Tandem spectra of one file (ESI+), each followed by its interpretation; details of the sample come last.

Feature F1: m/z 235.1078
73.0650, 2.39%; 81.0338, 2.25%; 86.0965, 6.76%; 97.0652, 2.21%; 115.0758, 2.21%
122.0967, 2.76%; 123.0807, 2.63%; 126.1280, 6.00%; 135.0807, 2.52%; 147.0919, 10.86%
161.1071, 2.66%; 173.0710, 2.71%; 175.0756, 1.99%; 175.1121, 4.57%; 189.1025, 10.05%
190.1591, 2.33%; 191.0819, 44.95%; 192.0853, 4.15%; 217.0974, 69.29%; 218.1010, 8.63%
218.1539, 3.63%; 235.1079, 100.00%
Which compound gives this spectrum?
Tentatively 4-(2-hydroxyethyl)-6,7-dimethyl-1H-quinoxaline-2,3-dione, Cc1cc2[nH]c(=O)c(=O)n(CCO)c2cc1C (C12H14N2O3, [M+H]+). RT = 168 s.
Structure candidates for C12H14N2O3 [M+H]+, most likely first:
4-(2-hydroxyethyl)-6,7-dimethyl-1H-quinoxaline-2,3-dione, Cc1cc2[nH]c(=O)c(=O)n(CCO)c2cc1C 0.53
something else 0.47
Fragment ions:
235.1079 C12H15N2O3+ precursor
217.0974 C12H13N2O2+
191.0819 C10H11N2O2+
189.1025 C11H13N2O+
147.0919 C9H11N2+

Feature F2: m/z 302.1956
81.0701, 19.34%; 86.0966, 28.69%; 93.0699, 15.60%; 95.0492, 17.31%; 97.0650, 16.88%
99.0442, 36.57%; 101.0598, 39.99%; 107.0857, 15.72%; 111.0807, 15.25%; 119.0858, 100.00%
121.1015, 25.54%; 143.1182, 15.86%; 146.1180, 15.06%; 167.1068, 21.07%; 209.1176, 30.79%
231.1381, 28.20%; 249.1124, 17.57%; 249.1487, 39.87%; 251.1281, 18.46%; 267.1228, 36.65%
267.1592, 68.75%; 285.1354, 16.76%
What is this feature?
Ion formula probably C15H28NO5+. RT = 165 s.
Fragment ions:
267.1592 C15H23O4+
249.1487 C15H21O3+
231.1381 C15H19O2+
209.1176 C12H17O3+
167.1068 C10H15O2+
121.1015 C9H13+
119.0858 C9H11+
111.0807 C7H11O+
107.0857 C8H11+
101.0598 C5H9O2+
99.0442 C5H7O2+
97.0650 C6H9O+
95.0492 C6H7O+
93.0699 C7H9+
81.0701 C6H9+

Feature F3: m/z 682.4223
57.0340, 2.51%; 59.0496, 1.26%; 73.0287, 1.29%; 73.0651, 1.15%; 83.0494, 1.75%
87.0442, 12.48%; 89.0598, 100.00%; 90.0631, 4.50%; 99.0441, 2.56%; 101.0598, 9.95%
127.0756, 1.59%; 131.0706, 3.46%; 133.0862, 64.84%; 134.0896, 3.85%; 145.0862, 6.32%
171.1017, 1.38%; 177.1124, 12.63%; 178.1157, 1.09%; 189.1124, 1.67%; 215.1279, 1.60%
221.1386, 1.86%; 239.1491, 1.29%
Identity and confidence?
C29H64NO16+; most likely C29H60O16 as [M+NH4]+. No structure assigned. RT = 165 s.
Structure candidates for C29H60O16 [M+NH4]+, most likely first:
OCCOCCOCCOCCOCCOCCOCCOCC(O)COCCOCCOCCOCCOCCOCCO (in silico) 0.09
COC(O)COCCOCCOCCOCCOCCOCCOCCOCCOCCOCCOCCOCCOCCO 0.05
OCCOCCOCCOCCOCCOCCOCC(O)CC(O)COCCOCCOCCOCCOCCOCCO (in silico) 0.03
something else 0.83
Fragment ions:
177.1124 C8H17O4+
145.0862 C7H13O3+
133.0862 C6H13O3+
101.0598 C5H9O2+
89.0598 C4H9O2+
87.0442 C4H7O2+

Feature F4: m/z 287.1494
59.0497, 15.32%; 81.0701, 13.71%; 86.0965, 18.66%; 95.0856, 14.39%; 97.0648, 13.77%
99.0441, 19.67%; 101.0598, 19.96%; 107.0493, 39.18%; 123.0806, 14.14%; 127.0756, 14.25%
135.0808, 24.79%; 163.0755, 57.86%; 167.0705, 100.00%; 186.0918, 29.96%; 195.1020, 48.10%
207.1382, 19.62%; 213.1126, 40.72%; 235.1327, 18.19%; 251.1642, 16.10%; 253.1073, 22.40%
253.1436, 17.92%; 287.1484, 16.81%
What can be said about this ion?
Low-mass fragments fit 135.0808 C9H11O+, 127.0756 C7H11O2+, 123.0806 C8H11O+, 107.0493 C7H7O+, 101.0598 C5H9O2+, 99.0441 C5H7O2+, 97.0648 C6H9O+, 95.0856 C7H11+, 86.0965 C5H12N+, 81.0701 C6H9+, 59.0497 C3H7O+. RT = 158 s

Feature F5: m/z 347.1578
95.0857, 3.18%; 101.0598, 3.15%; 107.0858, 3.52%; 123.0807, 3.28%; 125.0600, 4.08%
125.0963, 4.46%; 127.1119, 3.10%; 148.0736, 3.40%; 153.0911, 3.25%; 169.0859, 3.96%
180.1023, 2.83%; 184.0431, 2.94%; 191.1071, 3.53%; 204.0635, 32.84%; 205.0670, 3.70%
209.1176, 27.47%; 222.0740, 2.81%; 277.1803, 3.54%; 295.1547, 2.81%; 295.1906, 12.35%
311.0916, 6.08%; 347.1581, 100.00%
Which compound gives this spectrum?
Low-mass fragments fit 127.1119 C8H15O+, 125.0963 C8H13O+, 125.0600 C7H9O2+, 123.0807 C8H11O+, 107.0858 C8H11+, 101.0598 C5H9O2+, 95.0857 C7H11+. RT = 164 s

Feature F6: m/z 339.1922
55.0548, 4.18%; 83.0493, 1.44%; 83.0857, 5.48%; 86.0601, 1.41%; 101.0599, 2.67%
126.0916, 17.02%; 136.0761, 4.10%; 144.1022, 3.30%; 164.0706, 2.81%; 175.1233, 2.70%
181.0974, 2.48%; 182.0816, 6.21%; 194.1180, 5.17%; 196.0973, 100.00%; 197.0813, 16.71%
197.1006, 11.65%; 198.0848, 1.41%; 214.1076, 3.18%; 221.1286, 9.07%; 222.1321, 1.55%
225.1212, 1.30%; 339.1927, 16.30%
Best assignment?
C17H27N2O5+; most likely C17H26N2O5 as [M+H]+. No structure assigned. This scan alone may not settle the call. RT = 159 s.
Fragment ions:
339.1927 C17H27N2O5+ precursor
221.1286 C12H17N2O2+
197.0813 C10H13O4+
196.0973 C10H14NO3+
194.1180 C11H16NO2+
182.0816 C9H12NO3+
136.0761 C8H10NO+
126.0916 C7H12NO+
83.0857 C6H11+
55.0548 C4H7+

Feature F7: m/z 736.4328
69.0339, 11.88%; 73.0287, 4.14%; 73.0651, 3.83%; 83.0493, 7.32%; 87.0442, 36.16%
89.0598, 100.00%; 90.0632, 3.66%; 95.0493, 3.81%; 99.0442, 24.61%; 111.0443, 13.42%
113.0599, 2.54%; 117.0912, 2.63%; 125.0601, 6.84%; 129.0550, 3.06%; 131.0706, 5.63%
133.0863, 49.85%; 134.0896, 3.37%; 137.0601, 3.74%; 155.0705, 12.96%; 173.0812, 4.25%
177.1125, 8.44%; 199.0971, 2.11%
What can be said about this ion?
C32H66NO17+; most likely C32H62O17 as [M+NH4]+. No structure assigned. RT = 173 s.
Structure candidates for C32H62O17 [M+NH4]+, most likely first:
OCCOCCOCCOCCOCCOCCOCCOC1COC2C(OCCOCCOCCOCCOCCOCCO)COC12 (in silico) 0.12
something else 0.88
Fragment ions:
177.1125 C8H17O4+
173.0812 C8H13O4+
155.0705 C8H11O3+
133.0863 C6H13O3+
131.0706 C6H11O3+
125.0601 C7H9O2+
111.0443 C6H7O2+
99.0442 C5H7O2+
89.0598 C4H9O2+
87.0442 C4H7O2+
83.0493 C5H7O+
73.0287 C3H5O2+
69.0339 C4H5O+

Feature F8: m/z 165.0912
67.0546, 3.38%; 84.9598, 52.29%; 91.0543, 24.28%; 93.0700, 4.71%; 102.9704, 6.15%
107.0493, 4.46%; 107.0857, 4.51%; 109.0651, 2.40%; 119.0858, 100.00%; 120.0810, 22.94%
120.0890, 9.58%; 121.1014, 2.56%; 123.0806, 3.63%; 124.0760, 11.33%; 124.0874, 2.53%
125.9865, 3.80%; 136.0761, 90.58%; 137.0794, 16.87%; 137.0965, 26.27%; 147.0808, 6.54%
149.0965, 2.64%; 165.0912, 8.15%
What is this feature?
Losses from the precursor: CO to 137.0965, CH2O2 to 119.0858. Low-mass fragments fit 137.0965 C9H13O+, 136.0761 C8H10NO+, 124.0760 C7H10NO+, 120.0810 C8H10N+, 119.0858 C9H11+, 91.0543 C7H7+. RT = 162 s

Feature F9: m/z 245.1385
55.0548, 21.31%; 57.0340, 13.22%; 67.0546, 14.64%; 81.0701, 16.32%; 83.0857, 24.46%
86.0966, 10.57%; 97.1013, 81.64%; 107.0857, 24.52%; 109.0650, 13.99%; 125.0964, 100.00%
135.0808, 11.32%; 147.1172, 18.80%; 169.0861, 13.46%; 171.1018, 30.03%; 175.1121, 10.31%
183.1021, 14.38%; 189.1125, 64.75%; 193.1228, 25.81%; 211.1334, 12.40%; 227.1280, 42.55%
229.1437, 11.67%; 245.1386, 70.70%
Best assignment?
Losses from the precursor: H2O to 227.1280, C6H10O5 to 83.0857. Low-mass fragments fit 171.1018 C9H15O3+, 125.0964 C8H13O+, 109.0650 C7H9O+, 107.0857 C8H11+, 97.1013 C7H13+, 86.0966 C5H12N+, 83.0857 C6H11+, 81.0701 C6H9+, 67.0546 C5H7+, 57.0340 C3H5O+, 55.0548 C4H7+. RT = 177 s

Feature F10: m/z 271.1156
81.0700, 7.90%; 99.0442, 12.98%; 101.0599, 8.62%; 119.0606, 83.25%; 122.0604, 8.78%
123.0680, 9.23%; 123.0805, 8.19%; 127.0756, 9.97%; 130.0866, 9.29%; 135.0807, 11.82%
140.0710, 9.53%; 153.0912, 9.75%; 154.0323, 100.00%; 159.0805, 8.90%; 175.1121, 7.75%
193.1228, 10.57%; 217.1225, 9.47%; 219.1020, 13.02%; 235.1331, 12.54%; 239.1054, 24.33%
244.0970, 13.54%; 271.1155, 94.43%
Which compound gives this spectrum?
The ion is C11H20NaO6+. This ion alone may not settle the call. Some main peaks are unassigned, so the spectrum may be mixed. RT = 158 s

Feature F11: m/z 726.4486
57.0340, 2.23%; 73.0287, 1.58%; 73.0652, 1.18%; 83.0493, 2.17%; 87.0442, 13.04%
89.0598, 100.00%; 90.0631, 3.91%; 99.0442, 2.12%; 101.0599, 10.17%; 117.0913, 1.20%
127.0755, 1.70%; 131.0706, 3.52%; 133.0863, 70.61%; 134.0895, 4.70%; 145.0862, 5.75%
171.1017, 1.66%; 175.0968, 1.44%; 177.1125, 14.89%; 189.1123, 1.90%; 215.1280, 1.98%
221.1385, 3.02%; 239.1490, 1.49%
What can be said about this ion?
C31H68NO17+; most likely C31H64O17 as [M+NH4]+. No structure assigned. Likely class: Glycerolipids. RT = 168 s.
Structure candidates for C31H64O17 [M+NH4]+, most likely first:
OCCOCCOCCOCCOCCOCCOCCOCC(O)COCCOCCOCCOCCOCCOCCOCCO (in silico) 0.07
OCCOCCOCCOCCOCCOCCOCCOCCOCC(O)COCCOCCOCCOCCOCCOCCO (in silico) 0.03
something else 0.90
Fragment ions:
177.1125 C8H17O4+
145.0862 C7H13O3+
133.0863 C6H13O3+
101.0599 C5H9O2+
89.0598 C4H9O2+
87.0442 C4H7O2+

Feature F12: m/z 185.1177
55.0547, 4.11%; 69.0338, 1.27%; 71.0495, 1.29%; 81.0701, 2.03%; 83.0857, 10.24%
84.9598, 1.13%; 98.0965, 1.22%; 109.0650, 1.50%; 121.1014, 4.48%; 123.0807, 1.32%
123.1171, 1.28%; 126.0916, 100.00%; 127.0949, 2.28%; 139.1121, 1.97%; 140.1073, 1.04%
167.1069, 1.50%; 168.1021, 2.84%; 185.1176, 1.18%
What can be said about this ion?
C10H17O3+; most likely C10H16O3 as [M+H]+. No structure assigned. Some main peaks are unassigned, so the spectrum may be mixed. RT = 158 s

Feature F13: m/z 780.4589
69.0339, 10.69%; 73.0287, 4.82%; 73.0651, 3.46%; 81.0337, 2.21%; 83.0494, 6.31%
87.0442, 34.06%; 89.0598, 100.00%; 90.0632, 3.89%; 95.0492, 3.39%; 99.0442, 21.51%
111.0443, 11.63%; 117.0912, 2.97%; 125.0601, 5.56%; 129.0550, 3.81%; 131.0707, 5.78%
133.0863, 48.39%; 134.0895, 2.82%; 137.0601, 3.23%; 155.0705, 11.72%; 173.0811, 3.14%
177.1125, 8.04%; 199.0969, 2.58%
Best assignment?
Low-mass fragments fit 155.0705 C8H11O3+, 133.0863 C6H13O3+, 131.0707 C6H11O3+, 125.0601 C7H9O2+, 111.0443 C6H7O2+, 99.0442 C5H7O2+, 89.0598 C4H9O2+, 87.0442 C4H7O2+, 83.0494 C5H7O+, 69.0339 C4H5O+. RT = 176 s

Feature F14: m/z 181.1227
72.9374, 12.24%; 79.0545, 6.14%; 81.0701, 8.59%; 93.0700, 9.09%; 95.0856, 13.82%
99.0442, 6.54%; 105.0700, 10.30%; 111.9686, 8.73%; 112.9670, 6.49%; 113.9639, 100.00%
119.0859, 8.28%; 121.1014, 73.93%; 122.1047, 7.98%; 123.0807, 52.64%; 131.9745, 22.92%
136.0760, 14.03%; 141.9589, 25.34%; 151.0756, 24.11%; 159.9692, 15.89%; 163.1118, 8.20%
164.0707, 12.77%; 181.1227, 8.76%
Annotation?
C11H17O2+; most likely C11H16O2 as [M+H]+. No structure assigned. Some main peaks are unassigned, so the spectrum may be mixed. RT = 157 s

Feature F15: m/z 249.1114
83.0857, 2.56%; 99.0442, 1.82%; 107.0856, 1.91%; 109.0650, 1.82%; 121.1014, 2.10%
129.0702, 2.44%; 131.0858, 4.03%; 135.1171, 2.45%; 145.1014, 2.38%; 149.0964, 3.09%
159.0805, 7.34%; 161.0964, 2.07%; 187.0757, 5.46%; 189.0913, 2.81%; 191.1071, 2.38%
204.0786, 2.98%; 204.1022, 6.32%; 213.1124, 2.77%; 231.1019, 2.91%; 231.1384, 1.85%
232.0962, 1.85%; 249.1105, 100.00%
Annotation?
Losses from the precursor: H2O to 231.1019, C2H4O2 to 189.0913. Low-mass fragments fit 149.0964 C10H13O+, 145.1014 C11H13+, 135.1171 C10H15+, 131.0858 C10H11+, 129.0702 C10H9+, 121.1014 C9H13+, 109.0650 C7H9O+, 107.0856 C8H11+, 99.0442 C5H7O2+, 83.0857 C6H11+. RT = 160 s

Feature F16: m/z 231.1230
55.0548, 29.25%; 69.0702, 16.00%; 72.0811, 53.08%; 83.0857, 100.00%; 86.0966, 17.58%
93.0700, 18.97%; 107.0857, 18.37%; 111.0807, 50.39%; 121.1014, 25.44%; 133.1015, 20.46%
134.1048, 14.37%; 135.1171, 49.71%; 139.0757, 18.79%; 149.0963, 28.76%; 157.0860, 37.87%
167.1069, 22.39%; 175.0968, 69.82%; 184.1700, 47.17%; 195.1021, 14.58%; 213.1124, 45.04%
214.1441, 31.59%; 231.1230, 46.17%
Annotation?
Losses from the precursor: H2O to 213.1124, 2 H2O to 195.1021, CH2O2 + H2O to 167.1069, C6H10O5 to 69.0702. Low-mass fragments fit 157.0860 C8H13O3+, 139.0757 C8H11O2+, 121.1014 C9H13+, 111.0807 C7H11O+, 107.0857 C8H11+, 93.0700 C7H9+, 86.0966 C5H12N+, 83.0857 C6H11+, 72.0811 C4H10N+, 69.0702 C5H9+, 55.0548 C4H7+. RT = 158 s

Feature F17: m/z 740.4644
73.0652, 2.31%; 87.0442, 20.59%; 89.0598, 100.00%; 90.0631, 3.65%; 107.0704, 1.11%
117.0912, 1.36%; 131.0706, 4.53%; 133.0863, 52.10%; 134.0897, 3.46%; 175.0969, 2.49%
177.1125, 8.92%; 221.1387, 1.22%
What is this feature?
[M+NH4]+ of C32H66O17, probably HO-PEG16-OH, OCCOCCOCCOCCOCCOCCOCCOCCOCCOCCOCCOCCOCCOCCOCCOCCO. Likely class: Organooxygen compounds. RT = 177 s.
Structure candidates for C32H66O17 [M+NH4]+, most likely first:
HO-PEG16-OH, OCCOCCOCCOCCOCCOCCOCCOCCOCCOCCOCCOCCOCCOCCOCCOCCO 0.84
something else 0.16
Fragment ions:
177.1125 C8H17O4+
133.0863 C6H13O3+
131.0706 C6H11O3+
89.0598 C4H9O2+
87.0442 C4H7O2+

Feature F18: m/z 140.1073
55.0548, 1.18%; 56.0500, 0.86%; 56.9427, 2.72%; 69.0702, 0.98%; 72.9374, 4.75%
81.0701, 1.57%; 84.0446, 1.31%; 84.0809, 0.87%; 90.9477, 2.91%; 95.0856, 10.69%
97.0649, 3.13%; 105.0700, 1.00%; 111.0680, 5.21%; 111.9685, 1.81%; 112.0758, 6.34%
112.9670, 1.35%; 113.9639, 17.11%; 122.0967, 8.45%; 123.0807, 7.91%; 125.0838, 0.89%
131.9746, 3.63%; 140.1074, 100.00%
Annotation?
Ion formula probably C8H14NO+. RT = 169 s.
Fragment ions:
140.1074 C8H14NO+ precursor
123.0807 C8H11O+
122.0967 C8H12N+
112.0758 C6H10NO+
105.0700 C8H9+
97.0649 C6H9O+
95.0856 C7H11+
84.0809 C5H10N+
84.0446 C4H6NO+
81.0701 C6H9+
69.0702 C5H9+
56.0500 C3H6N+
55.0548 C4H7+

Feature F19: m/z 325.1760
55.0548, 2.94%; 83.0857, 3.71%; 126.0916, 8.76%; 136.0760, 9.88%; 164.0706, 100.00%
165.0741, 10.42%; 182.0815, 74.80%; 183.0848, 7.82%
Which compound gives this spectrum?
C16H25N2O5+; most likely C16H24N2O5 as [M+H]+. No structure assigned. This scan alone may not settle the call. RT = 162 s.
Fragment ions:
182.0815 C9H12NO3+
164.0706 C9H10NO2+
136.0760 C8H10NO+
126.0916 C7H12NO+

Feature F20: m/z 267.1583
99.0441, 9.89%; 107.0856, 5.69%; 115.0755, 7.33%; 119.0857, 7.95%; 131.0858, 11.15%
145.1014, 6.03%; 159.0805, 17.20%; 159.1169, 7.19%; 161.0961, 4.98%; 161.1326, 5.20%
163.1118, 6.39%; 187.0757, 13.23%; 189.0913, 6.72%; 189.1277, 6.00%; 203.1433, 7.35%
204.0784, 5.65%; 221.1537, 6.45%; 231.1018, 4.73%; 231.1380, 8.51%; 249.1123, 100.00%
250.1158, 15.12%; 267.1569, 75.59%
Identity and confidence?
Low-mass fragments fit 163.1118 C11H15O+, 161.1326 C12H17+, 159.1169 C12H15+, 145.1014 C11H13+, 131.0858 C10H11+, 119.0857 C9H11+, 115.0755 C6H11O2+, 107.0856 C8H11+, 99.0441 C5H7O2+. RT = 170 s

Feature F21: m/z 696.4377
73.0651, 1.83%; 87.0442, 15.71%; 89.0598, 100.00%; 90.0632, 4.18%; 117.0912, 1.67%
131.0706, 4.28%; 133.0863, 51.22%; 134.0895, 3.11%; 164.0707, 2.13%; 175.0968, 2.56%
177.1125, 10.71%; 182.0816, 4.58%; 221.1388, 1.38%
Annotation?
[M+NH4]+ of C30H62O16, probably HO-PEG15-OH, OCCOCCOCCOCCOCCOCCOCCOCCOCCOCCOCCOCCOCCOCCOCCO. Likely class: Organooxygen compounds. RT = 175 s.
Structure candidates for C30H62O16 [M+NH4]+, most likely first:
HO-PEG15-OH, OCCOCCOCCOCCOCCOCCOCCOCCOCCOCCOCCOCCOCCOCCOCCO 0.89
something else 0.11
Fragment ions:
182.0816 C9H12NO3+
177.1125 C8H17O4+
133.0863 C6H13O3+
131.0706 C6H11O3+
89.0598 C4H9O2+
87.0442 C4H7O2+

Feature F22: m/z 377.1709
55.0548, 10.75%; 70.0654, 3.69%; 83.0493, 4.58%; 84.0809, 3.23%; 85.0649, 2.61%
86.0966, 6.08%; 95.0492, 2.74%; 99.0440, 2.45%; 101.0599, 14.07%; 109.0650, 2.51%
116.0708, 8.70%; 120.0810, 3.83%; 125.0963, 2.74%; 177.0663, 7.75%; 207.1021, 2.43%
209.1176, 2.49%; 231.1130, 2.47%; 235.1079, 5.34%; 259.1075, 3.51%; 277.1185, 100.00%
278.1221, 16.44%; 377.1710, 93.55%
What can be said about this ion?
Tentative formulas, best first: C19H25N2O6+ (92% of fragment height). Top candidate: [M+H]+ of C19H24N2O6. If C19H25N2O6+: fragment formulas: 277.1185 C14H17N2O4+, 235.1079 C12H15N2O3+, 177.0663 C9H9N2O2+, 116.0708 C5H10NO2+, 101.0599 C5H9O2+, 86.0966 C5H12N+, 83.0493 C5H7O+, 55.0548 C4H7+. RT = 159 s

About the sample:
Source: Homo sapiens
MS platform: Q Exactive
Study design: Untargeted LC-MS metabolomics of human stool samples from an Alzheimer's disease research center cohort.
Run details: material: stool
Title: U19 Stanford ADRC Samples
Repository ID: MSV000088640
